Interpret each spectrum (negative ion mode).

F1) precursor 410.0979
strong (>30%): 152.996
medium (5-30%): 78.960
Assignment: Candidate ion formulas, none certain: C20H19ClF2NO4- 0.34. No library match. Eluted at 376 s.

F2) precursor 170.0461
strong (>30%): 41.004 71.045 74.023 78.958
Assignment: Composition C7H8NO4-; not identified further. May be an in-source fragment. Eluted at 376 s.
Fragment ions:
  74.023: C2H4NO2- (loss of C5H4O2)
  41.004: C2HO-

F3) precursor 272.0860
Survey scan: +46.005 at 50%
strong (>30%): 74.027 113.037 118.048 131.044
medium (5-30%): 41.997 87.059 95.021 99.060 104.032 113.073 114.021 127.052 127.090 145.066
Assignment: Formula: undetermined. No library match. Eluted at 376 s.

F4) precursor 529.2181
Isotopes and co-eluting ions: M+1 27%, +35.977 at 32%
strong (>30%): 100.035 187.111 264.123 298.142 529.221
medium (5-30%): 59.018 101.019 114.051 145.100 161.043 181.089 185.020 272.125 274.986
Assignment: Formula: undetermined. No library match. Eluted at 377 s.

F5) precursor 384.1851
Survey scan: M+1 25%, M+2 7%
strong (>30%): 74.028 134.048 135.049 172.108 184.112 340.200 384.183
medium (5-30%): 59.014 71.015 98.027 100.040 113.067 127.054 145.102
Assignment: Fragments with one fitting formula: 145.102 C11H13-, 71.015 C3H3O2-, 59.014 C2H3O2-. Formula: undetermined. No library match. Eluted at 377 s.

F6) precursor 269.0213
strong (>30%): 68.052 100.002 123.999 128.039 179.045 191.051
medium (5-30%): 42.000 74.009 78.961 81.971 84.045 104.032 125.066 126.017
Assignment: Ion C8H10N2NaO5S-, likely [M+Na-2H]- of C8H12N2O5S; structure open. Class: Carboxylic acids and derivatives. This ion alone may not settle the call. Eluted at 378 s.
Fragment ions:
  179.045: C8H7N2O3- (loss of H3NaO2S)
  126.017: C3H5NNaO3-
  100.002: CH3NNaO3-
  84.045: C4H6NO-
  78.961: C2NaS-
  42.000: CNO-

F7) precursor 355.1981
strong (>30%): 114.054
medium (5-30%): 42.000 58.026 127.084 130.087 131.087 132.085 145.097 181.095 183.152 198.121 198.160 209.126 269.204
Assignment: Best ion formula, uncertain: C16H27N4O5-. A better scan would help confirm this. Eluted at 378 s.
Fragment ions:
  209.126: C6H17N4O4-
  198.160: C10H20N3O-
  181.095: C4H13N4O4-
  145.097: C6H13N2O2-
  130.087: C6H12NO2-
  42.000: CNO-

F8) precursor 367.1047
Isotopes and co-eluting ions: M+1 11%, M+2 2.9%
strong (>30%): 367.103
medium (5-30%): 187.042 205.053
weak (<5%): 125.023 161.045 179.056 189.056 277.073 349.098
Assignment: Composition C17H19O9-; not identified further. A better scan would help confirm this. Eluted at 379 s.

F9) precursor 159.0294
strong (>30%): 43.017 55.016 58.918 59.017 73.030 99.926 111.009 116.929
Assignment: Ion C6H7O5-, likely [M-H]- of C6H8O5; structure open. Much of the strong signal is not assigned to this ion. Eluted at 380 s.

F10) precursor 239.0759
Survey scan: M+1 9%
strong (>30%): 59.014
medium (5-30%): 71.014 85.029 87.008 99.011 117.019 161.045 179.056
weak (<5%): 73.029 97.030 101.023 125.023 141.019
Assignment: Likely myo-Inositol, OC1C(O)C(O)C(O)C(O)C1O or a close isomer (C6H12O6, [M+CH3COO]-). Class: Organooxygen compounds. Eluted at 380 s.
Fragment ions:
  179.056: C6H11O6- (loss of C2H4O2)
  161.045: C6H9O5- (loss of C2H6O3)
  125.023: C6H5O3-
  117.019: C4H5O4-
  87.008: C3H3O3-
  85.029: C4H5O2-
  71.014: C3H3O2-
  59.014: C2H3O2-
Possible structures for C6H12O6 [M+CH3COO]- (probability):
  0.71 myo-Inositol, OC1C(O)C(O)C(O)C(O)C1O
  0.29 not listed

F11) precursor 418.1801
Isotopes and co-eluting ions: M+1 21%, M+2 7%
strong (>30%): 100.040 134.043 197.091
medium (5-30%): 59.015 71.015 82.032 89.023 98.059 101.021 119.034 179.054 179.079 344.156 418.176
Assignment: Ion C17H28N3O9-, likely [M-H]- of C17H29N3O9; structure open. A better scan would help confirm this. Eluted at 380 s.
Fragment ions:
  197.091: C9H13N2O3-
  119.034: C4H7O4-
  100.040: C4H6NO2-
  98.059: C5H8NO-
  89.023: C3H5O3-
  71.015: C3H3O2-
  59.015: C2H3O2-
Possible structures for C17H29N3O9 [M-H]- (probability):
  0.08 CC(=O)NC1C(OC(C)C(N)C(=O)N2CCCC2C(=O)O)OC(CO)C(O)C1O (in silico)
  0.05 CC(=O)NC1C(OC(C)C(NC(=O)C2CCCN2)C(=O)O)OC(CO)C(O)C1O (in silico)
  0.87 not listed

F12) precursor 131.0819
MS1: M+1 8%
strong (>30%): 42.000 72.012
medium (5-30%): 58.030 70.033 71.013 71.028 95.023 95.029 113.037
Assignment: Ion C5H11N2O2-, likely [M-H]- of C5H12N2O2; structure open. A better scan would help confirm this. Eluted at 381 s.
Fragment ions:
  71.013: C3H3O2- (loss of C2H8N2)
  58.030: C2H4NO- (loss of C3H7NO)
  42.000: CNO- (loss of C4H11NO)
Possible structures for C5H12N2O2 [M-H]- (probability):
  0.18 Ornithine, NCCCC(N)C(=O)O
  0.03 2-amino-3-(ethylamino)propanoic acid, CCNCC(N)C(=O)O
  0.03 Hydroxyaminovaline, CC(C)C(N)C(=O)NO
  0.03 2,4-diaminopentanoic acid, CC(N)CC(N)C(=O)O
  0.03 2-(2-propan-2-ylhydrazinyl)acetic acid, CC(C)NNCC(=O)O
  0.70 not listed

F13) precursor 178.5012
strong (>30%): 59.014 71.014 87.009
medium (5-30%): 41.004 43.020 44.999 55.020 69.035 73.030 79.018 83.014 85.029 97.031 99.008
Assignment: Formula: undetermined. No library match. The spectrum may be mixed. Eluted at 381 s.

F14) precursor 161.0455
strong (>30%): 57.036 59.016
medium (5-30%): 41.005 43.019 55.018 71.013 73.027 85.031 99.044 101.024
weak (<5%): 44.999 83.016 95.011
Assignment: Ion C6H9O5-, likely [M-H]- of C6H10O5; structure open. A better scan would help confirm this. Eluted at 381 s.
Fragment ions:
  101.024: C4H5O3- (loss of C2H4O2)
  99.044: C5H7O2- (loss of CH2O3)
  71.013: C3H3O2- (loss of C3H6O3)
  57.036: C3H5O-
  55.018: C3H3O-
  43.019: C2H3O-
Possible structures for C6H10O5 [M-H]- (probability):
  0.43 Meglutol, CC(O)(CC(=O)O)CC(=O)O
  0.04 2-hydroxy-2-methoxy-5-oxopentanoic acid, COC(O)(CCC=O)C(=O)O
  0.03 3-hydroxy-4-methoxy-3-methyl-4-oxobutanoic acid, COC(=O)C(C)(O)CC(=O)O
  0.50 not listed

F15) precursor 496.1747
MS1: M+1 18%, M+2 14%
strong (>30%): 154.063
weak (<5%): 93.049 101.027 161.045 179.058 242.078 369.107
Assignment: Candidate ion formulas, none certain: C22H30N3O8S- 0.11. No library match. Eluted at 382 s.

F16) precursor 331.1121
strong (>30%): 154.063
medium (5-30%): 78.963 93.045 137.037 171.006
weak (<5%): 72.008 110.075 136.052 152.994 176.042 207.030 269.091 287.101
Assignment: Formula: undetermined. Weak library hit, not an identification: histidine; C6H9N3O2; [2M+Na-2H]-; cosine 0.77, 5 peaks. Eluted at 382 s.

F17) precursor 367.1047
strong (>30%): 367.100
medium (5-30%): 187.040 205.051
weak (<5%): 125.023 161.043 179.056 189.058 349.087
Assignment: Neutral losses: C6H10O5 to 205.051, C6H12O6 to 187.040. Formula: undetermined. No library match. Eluted at 383 s.

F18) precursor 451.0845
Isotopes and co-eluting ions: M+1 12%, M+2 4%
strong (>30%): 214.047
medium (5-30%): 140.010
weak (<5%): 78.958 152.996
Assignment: Best ion formula, uncertain: C10H26N2NaO12P2-. This ion alone may not settle the call. Eluted at 383 s.

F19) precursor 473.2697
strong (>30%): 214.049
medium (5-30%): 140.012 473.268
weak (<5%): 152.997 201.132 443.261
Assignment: Candidate ion formulas, none certain: C23H41N2O6S- 0.11. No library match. Eluted at 383 s.

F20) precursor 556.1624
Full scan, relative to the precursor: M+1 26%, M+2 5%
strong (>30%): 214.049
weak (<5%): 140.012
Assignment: Candidate ion formulas, none certain: C17H35NO17P- 0.11. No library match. Eluted at 384 s.

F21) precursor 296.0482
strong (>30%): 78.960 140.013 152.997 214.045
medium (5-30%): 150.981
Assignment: Candidate ion formulas, none certain: C14H12ClFNO3- 0.16. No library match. Eluted at 385 s.

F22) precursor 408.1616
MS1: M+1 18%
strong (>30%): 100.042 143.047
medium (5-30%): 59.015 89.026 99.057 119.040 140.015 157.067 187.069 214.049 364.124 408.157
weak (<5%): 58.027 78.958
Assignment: Fragments with one fitting formula: 99.057 C4H7N2O-, 59.015 C2H3O2-. Formula: undetermined. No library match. Eluted at 385 s.

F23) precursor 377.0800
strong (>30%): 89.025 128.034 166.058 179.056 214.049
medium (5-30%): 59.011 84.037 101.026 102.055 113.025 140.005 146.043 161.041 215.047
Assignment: Fragments with one fitting formula: 113.025 C5H5O3-, 102.055 C4H8NO2-. Often a marker: 113.025 (hexuronic acid or hexose fragment); isomers are possible. Formula: undetermined. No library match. Eluted at 387 s.

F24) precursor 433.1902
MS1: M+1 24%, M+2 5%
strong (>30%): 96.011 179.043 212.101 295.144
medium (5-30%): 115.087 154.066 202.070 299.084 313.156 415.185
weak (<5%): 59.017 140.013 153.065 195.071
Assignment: Best ion formula, uncertain: C17H29N4O9-. Eluted at 387 s.
Fragment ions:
  415.185: C17H27N4O8- (loss of H2O)
  299.084: C7H15N4O9-
  154.066: C11H8N-
  153.065: C7H9N2O2-
  115.087: C5H11N2O-
Possible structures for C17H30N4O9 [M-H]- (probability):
  0.16 CC(=O)NC1C(NC(=O)CC(NC(=O)C(N)C(C)C)C(=O)O)OC(CO)C(O)C1O (in silico)
  0.84 not listed

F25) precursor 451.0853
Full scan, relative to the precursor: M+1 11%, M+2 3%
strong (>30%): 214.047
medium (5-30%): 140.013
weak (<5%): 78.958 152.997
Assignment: Best ion formula, uncertain: C10H26N2NaO12P2-. This ion alone may not settle the call. Eluted at 388 s.

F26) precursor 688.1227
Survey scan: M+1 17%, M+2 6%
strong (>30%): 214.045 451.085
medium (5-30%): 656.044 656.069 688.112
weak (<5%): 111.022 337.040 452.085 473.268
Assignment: Formula: undetermined. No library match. Eluted at 388 s.

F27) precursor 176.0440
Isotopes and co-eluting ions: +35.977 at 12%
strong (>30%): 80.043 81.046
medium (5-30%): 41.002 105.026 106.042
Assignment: [M+Na-2H]- of C6H9N3O2, probably histidine, NC(Cc1c[nH]cn1)C(=O)O. Class: Carboxylic acids and derivatives. This ion alone may not settle the call. Eluted at 389 s.
Fragment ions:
  81.046: C4H5N2- (*Cc1c[nH]cn1)

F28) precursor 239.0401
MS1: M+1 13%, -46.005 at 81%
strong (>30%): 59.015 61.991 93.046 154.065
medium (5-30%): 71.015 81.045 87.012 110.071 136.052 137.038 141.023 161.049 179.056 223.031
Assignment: Composition C7H11O9-; not identified further. This ion alone may not settle the call. Much of the strong signal is not assigned to this ion. Eluted at 389 s.

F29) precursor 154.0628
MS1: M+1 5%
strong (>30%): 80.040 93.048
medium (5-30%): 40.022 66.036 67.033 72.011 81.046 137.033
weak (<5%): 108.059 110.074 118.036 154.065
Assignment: Best ion formula, uncertain: C6H8N3O2-. The call may need more than this one scan. Much of the strong signal is not assigned to this ion. Eluted at 390 s.

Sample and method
Species: Homo sapiens
MS platform: ABI Sciex 6600 TripleTOF
Preparation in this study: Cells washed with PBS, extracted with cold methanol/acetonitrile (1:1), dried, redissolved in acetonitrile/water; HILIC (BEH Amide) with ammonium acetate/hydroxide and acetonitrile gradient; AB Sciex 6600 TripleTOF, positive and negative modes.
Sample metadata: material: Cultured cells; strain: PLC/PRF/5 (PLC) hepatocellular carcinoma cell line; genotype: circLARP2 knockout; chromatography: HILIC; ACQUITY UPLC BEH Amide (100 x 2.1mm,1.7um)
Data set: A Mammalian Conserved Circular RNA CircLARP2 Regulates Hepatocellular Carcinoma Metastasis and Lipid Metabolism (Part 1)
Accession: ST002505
